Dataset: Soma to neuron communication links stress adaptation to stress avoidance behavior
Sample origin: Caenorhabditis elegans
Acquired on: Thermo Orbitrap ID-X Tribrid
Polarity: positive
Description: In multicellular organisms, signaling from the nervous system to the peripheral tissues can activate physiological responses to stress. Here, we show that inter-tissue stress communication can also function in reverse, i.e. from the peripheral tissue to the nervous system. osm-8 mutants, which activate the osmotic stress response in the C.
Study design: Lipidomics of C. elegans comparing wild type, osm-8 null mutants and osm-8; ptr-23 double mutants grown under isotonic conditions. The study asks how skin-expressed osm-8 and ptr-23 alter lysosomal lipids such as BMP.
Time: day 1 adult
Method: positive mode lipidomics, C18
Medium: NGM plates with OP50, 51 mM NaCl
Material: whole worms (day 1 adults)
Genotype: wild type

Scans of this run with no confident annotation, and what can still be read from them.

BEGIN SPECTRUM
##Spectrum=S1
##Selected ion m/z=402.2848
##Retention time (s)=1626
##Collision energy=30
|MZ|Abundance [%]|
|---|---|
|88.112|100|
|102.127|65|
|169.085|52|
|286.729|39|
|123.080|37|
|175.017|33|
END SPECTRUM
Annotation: Ion formula probably C21H40NO6+. A better scan would help confirm this. Confidence 0.89. The spectrum may be mixed.
Peaks: 88.112: C5H14N+ | 102.127: C6H16N+ | 123.080: C8H11O+ | 169.085: C9H13O3+

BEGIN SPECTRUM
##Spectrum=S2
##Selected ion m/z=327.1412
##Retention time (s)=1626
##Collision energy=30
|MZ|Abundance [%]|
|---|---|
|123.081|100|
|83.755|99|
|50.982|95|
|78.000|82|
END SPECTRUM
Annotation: Ion formula probably C14H24NaO7+. This ion alone may not settle the call. Much of the strong signal is not assigned to this ion. The spectrum may be mixed.

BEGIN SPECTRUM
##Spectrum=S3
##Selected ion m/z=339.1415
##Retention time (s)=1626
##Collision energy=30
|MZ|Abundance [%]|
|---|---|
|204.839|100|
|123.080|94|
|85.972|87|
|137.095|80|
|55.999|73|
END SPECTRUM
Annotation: The ion is C15H24NaO7+. This ion alone may not settle the call. Much of the strong signal is not assigned to this ion. The spectrum may be mixed.

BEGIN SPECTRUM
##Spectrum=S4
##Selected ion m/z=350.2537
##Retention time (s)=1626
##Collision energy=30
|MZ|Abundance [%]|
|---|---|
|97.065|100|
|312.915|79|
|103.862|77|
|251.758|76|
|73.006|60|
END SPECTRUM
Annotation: Ion formula probably C17H36NO6+. A better scan would help confirm this. Much of the strong signal is not assigned to this ion. The spectrum may be mixed.

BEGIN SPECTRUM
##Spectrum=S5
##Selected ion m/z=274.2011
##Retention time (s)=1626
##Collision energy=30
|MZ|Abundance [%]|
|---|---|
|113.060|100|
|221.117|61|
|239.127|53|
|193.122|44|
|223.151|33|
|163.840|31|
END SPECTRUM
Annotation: Ion formula probably C14H28NO4+. A better scan would help confirm this. The spectrum may be mixed.

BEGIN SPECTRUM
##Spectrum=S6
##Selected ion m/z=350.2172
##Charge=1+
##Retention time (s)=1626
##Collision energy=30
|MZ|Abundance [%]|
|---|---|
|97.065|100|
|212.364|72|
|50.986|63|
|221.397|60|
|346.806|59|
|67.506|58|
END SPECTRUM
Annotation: Ion formula probably C16H32NO7+. A better scan would help confirm this. Much of the strong signal is not assigned to this ion.

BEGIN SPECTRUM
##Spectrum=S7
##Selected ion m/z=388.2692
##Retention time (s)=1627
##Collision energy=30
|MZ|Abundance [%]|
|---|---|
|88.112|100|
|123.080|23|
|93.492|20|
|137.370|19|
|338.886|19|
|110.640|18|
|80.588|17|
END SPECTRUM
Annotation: Ion formula probably C20H38NO6+. Confidence 0.87. The spectrum may be mixed.
Peaks: 88.112: C5H14N+ | 123.080: C8H11O+

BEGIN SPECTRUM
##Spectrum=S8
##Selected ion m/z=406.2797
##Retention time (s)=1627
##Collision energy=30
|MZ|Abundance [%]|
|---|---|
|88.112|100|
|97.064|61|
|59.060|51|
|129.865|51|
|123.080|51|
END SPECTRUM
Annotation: Ion formula probably C20H40NO7+. A better scan would help confirm this. Confidence 0.83. The spectrum may be mixed.
Peaks: 88.112: C5H14N+ | 97.064: C6H9O+ | 123.080: C8H11O+

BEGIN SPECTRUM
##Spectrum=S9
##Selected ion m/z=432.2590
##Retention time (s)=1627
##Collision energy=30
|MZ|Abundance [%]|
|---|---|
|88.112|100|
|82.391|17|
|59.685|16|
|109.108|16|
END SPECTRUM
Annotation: Ion formula probably C21H38NO8+. A better scan would help confirm this. Confidence 0.76. The spectrum may be mixed.
Peaks: 88.112: C5H14N+

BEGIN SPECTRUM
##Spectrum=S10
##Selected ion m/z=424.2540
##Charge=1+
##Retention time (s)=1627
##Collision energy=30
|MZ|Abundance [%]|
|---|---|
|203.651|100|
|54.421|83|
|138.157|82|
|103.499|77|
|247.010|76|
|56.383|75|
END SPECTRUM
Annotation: Ion formula probably C19H38NO9+. This ion alone may not settle the call. Much of the strong signal is not assigned to this ion.

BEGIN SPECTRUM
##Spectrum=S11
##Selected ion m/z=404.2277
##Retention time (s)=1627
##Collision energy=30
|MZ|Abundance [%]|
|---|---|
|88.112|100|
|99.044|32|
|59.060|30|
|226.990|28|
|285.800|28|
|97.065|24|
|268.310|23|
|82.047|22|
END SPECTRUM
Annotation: Ion formula probably C19H34NO8+. This ion alone may not settle the call. Confidence 0.80. The spectrum may be mixed.
Peaks: 88.112: C5H14N+ | 97.065: C6H9O+ | 99.044: C5H7O2+

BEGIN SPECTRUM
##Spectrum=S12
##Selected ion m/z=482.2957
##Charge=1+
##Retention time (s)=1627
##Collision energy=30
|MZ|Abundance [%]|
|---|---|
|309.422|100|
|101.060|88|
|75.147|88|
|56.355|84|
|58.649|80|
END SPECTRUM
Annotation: Ion formula probably C22H44NO10+. This ion alone may not settle the call. Much of the strong signal is not assigned to this ion.

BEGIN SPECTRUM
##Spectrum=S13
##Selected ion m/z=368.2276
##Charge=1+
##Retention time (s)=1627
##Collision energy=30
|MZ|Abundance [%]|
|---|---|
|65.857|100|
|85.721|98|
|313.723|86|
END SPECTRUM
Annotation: Ion formula probably C16H34NO8+. This ion alone may not settle the call. Much of the strong signal is not assigned to this ion.

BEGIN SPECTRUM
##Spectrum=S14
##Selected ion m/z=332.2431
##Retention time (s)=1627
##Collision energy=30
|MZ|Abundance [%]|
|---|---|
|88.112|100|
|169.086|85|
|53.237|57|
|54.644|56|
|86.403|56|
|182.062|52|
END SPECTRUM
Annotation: Ion formula probably C17H34NO5+. A better scan would help confirm this. Much of the strong signal is not assigned to this ion. The spectrum may be mixed.

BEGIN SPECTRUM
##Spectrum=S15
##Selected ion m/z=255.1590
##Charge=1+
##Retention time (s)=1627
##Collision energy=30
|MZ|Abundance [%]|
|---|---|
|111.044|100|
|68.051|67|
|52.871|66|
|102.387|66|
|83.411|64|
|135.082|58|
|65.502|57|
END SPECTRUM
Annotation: Ion formula probably C14H23O4+. A better scan would help confirm this. Much of the strong signal is not assigned to this ion. The spectrum may be mixed.

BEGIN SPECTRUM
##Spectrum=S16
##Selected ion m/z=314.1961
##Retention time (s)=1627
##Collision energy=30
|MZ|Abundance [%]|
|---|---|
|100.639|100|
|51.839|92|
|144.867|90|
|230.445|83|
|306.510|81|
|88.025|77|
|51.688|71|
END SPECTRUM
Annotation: Ion formula probably C16H28NO5+. This ion alone may not settle the call. Much of the strong signal is not assigned to this ion. The spectrum may be mixed.

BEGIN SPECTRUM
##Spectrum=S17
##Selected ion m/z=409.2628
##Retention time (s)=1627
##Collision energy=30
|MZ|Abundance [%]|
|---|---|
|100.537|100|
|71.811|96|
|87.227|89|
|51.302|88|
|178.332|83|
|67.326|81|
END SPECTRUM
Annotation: Ion formula probably C19H38NO8+. What was isolated is the M+1 isotope of that ion.

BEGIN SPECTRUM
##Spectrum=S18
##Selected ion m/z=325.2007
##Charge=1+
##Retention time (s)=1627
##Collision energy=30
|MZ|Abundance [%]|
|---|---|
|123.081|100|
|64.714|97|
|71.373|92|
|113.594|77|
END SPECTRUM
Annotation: Ion formula probably C18H29O5+. This ion alone may not settle the call. Much of the strong signal is not assigned to this ion.

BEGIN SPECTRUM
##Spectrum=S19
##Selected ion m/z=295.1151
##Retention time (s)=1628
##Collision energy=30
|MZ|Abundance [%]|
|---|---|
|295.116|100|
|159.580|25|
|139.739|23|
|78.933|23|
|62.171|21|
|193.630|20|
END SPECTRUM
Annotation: The ion is C13H20NaO6+. This ion alone may not settle the call. The spectrum may be mixed.

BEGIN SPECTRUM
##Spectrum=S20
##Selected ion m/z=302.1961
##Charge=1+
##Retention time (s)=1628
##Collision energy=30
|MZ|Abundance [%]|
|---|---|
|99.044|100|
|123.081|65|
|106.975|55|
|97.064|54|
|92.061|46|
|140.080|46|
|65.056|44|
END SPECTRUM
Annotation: Ion formula probably C15H28NO5+. Confidence 0.65.
Peaks: 92.061: C7H8+• | 97.064: C6H9O+ | 99.044: C5H7O2+ | 123.081: C8H11O+

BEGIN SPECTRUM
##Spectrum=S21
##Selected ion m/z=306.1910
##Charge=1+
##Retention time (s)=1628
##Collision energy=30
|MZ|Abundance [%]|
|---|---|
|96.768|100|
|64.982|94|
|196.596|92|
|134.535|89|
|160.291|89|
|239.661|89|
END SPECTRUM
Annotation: Ion formula probably C14H28NO6+. A better scan would help confirm this. Much of the strong signal is not assigned to this ion.

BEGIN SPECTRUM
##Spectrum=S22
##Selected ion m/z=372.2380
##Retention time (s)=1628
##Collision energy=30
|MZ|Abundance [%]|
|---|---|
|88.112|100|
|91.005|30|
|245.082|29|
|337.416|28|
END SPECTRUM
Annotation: Ion formula probably C19H34NO6+. A better scan would help confirm this. Confidence 0.72. The spectrum may be mixed.
Peaks: 88.112: C5H14N+

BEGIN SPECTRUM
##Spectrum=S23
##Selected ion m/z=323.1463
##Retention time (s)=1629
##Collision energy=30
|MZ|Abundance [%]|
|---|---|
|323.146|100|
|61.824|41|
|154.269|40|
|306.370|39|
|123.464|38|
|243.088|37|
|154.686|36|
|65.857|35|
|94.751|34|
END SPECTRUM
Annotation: The ion is C15H24NaO6+. This ion alone may not settle the call. Much of the strong signal is not assigned to this ion.

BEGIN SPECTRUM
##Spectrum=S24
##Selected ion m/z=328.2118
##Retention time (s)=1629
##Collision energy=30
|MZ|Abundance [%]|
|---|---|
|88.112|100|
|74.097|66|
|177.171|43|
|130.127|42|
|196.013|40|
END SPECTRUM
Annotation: Ion formula probably C17H30NO5+. Confidence 0.89. The spectrum may be mixed.
Peaks: 74.097: C4H12N+ | 88.112: C5H14N+

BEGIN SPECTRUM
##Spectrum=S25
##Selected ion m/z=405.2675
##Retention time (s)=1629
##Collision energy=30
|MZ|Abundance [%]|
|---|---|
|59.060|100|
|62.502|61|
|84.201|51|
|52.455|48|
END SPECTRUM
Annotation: Ion formula probably C20H38NO7+. What was isolated is the M+1 isotope of that ion. The spectrum may be mixed.
